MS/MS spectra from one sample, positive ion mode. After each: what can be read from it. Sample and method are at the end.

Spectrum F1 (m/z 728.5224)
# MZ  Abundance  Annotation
79.0549  11  C6H7+
81.0705  50  C6H9+
83.0861  9  C6H11+
91.0548  7  C7H7+
93.0704  16  C7H9+
95.0861  41  C7H11+
105.0703  7  C8H9+
107.0859  11  C8H11+
109.1015  22  C8H13+
121.1015  11  C9H13+
123.1171  12  C9H15+
133.1012  9  C10H13+
135.1169  7  C10H15+
169.0260  14  C4H10O5P+
263.2359  10
599.5037  100  C39H67O4+
600.5070  54
601.5123  9
Assignment: Likely CCCCCC=CCC=CCCCCCCCC(=O)OCC(COP(=O)(O)OC)OC(=O)CCCCCCCC=CCC=CCCCCC or a close isomer (C40H71O8P, [M+NH4]+). It comes off at 6.5 min.
Chance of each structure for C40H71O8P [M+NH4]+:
CCCCCC=CCC=CCCCCCCCC(=O)OCC(COP(=O)(O)OC)OC(=O)CCCCCCCC=CCC=CCCCCC, p=72%
CCC=CCC=CCC=CCCCCCCCCCC(=O)OC(COC(=O)CCCCCCCC=CCCCCCC)COP(=O)(O)OC, p=3%
other, p=25%

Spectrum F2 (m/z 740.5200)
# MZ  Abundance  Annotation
81.0705  47  C6H9+
83.0862  12  C6H11+
93.0703  13  C7H9+
95.0860  37  C7H11+
109.1017  22  C8H13+
121.1015  11  C9H13+
144.1040  11
184.0736  23  C5H15NO4P+
236.1493  58  C10H22NO5+
237.1531  22
306.2791  77  C20H36NO+
307.2820  17
337.2739  28  C21H37O3+
474.3800  11
475.3810  19  C30H51O4+
599.5034  100  C39H67O4+
600.5064  53
601.5120  11
Assignment: Ion formula probably C41H75NO8P+. Class: Glycerophospholipids. It comes off at 6.5 min.

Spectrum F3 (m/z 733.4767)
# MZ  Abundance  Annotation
79.0549  5  C6H7+
81.0705  20  C6H9+
83.0862  4
93.0704  6  C7H9+
95.0860  16  C7H11+
107.0859  5  C8H11+
109.1016  7  C8H13+
121.1014  4
123.1170  4  C9H15+
134.9819  100  CH5NaO4P+
184.0734  9
453.2381  5  C22H39NaO6P+
599.5036  12
600.5072  6
621.4854  69
622.4885  36
623.4944  8
733.4771  25  C40H71NaO8P+ (precursor)
Assignment: Tentatively CCCCCC=CCC=CCCCCCCCC(=O)OCC(COP(=O)(O)OC)OC(=O)CCCCCCCC=CCC=CCCCCC or a related isomer (C40H71O8P, [M+Na]+). This scan alone may not settle the call. It comes off at 6.6 min.
Chance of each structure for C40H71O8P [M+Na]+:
CCCCCC=CCC=CCCCCCCCC(=O)OCC(COP(=O)(O)OC)OC(=O)CCCCCCCC=CCC=CCCCCC, p=58%
CCC=CCC=CCC=CCCCCCCCCCC(=O)OC(COC(=O)CCCCCCCC=CCCCCCC)COP(=O)(O)OC, p=3%
other, p=39%

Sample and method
Organism: Zea mays
Acquired on: Q-Exactive
Health: healthy
Method: Q-Exactive LC-MS/MS
Dataset: 3D-Maize I
MassIVE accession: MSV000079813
